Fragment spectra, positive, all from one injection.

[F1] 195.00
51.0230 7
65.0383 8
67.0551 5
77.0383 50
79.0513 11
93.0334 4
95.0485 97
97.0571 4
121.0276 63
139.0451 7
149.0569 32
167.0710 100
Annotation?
Formula: undetermined. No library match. Retention time: 13.6 min.

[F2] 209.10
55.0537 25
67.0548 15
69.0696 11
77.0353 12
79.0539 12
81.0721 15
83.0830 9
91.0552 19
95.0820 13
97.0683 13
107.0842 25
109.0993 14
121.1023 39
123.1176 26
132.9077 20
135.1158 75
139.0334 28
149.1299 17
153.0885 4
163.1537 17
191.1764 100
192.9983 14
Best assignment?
Likely inorganic or metal-containing ion. A better scan would help confirm this. (p = 0.78). Retention time: 13.6 min.

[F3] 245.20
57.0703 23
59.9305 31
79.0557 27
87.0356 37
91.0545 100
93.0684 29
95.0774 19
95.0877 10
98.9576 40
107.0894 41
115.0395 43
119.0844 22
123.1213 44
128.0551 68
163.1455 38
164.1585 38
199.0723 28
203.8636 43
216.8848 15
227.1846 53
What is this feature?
Likely inorganic or metal-containing ion. A better scan would help confirm this. (p = 0.78). Retention time: 13.6 min.

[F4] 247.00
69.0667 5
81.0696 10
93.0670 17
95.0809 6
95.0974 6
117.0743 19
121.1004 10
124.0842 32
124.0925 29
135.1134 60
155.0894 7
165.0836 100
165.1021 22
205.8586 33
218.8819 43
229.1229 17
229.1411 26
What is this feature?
Likely inorganic or metal-containing ion. A better scan would help confirm this. (p = 0.78). Retention time: 13.6 min.

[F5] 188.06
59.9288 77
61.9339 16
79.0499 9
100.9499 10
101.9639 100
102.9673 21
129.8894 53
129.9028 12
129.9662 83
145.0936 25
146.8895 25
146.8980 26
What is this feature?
Likely inorganic or metal-containing ion. (p = 0.80). Retention time: 13.6 min.

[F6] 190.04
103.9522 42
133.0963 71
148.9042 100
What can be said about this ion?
Likely inorganic or metal-containing ion. A better scan would help confirm this. (p = 0.78). Retention time: 13.6 min.

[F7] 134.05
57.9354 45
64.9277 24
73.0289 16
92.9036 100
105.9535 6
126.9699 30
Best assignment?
Likely inorganic or metal-containing ion. (p = 0.80). Retention time: 13.6 min.

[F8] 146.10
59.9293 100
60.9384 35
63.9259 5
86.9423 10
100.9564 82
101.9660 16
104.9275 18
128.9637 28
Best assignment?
Likely inorganic or metal-containing ion. (p = 0.80). Retention time: 13.6 min.

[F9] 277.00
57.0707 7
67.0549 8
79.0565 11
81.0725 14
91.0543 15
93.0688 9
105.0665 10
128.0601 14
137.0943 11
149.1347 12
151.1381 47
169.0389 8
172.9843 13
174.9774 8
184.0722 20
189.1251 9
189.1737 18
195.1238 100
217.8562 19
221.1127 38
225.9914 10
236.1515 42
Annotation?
Formula: undetermined. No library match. Retention time: 13.7 min.

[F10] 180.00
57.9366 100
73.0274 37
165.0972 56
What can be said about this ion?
Likely inorganic or metal-containing ion. A better scan would help confirm this. (p = 0.78). Retention time: 13.7 min.

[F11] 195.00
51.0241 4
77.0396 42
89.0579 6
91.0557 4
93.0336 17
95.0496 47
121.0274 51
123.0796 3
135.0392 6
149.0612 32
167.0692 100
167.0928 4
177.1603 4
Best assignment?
Formula: undetermined. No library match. Retention time: 13.7 min.

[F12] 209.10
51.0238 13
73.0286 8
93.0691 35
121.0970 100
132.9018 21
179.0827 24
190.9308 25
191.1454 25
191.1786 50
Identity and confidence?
Likely inorganic or metal-containing ion. A better scan would help confirm this. (p = 0.78). Retention time: 13.7 min.

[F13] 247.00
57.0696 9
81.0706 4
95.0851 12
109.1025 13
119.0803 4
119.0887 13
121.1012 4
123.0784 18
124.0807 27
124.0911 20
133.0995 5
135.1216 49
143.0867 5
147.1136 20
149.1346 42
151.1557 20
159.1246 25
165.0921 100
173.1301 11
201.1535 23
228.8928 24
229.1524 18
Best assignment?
Likely inorganic or metal-containing ion. A better scan would help confirm this. (p = 0.78). Retention time: 13.7 min.

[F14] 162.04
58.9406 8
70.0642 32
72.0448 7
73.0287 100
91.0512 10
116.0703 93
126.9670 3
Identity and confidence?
Formula: undetermined. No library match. Retention time: 13.7 min.

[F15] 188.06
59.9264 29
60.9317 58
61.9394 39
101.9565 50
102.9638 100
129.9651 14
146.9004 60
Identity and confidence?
Likely inorganic or metal-containing ion. (p = 0.80). Retention time: 13.7 min.

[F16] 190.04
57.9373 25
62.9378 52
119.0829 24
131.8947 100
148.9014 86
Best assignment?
Likely inorganic or metal-containing ion. A better scan would help confirm this. (p = 0.78). Retention time: 13.7 min.

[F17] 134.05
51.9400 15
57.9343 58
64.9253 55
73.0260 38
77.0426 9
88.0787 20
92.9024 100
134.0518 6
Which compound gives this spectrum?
Likely inorganic or metal-containing ion. (p = 0.80). Retention time: 13.7 min.

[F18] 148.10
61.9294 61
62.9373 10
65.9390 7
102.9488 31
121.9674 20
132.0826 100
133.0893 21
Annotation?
Likely inorganic or metal-containing ion. A better scan would help confirm this. (p = 0.78). Retention time: 13.7 min.

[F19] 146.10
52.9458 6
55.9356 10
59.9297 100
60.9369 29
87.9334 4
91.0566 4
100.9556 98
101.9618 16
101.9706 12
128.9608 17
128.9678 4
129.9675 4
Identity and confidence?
Likely inorganic or metal-containing ion. (p = 0.80). Retention time: 13.7 min.

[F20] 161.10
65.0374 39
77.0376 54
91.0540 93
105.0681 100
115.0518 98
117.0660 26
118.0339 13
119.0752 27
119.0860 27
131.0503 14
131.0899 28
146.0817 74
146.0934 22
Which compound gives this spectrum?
Formula: undetermined. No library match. Retention time: 13.7 min.

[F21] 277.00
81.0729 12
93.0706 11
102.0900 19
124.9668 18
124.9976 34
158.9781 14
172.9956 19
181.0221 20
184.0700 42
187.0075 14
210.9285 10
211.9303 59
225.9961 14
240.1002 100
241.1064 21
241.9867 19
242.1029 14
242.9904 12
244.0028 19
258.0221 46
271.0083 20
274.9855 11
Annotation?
Formula: undetermined. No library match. Retention time: 13.7 min.

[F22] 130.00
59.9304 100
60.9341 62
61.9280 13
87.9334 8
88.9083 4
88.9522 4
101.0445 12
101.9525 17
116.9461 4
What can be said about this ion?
Likely inorganic or metal-containing ion. (p = 0.80). Retention time: 13.7 min.

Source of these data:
Species: Mus musculus
Instrument: ABI Sciex 5600 TripleTOF
Study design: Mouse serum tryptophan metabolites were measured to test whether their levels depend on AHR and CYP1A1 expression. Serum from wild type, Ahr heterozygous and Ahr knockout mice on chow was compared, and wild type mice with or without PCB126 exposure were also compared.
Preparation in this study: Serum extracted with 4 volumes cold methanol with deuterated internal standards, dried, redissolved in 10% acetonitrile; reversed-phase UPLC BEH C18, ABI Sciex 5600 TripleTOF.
Treatment: PCB126
Material: serum
Genotype: wild type
This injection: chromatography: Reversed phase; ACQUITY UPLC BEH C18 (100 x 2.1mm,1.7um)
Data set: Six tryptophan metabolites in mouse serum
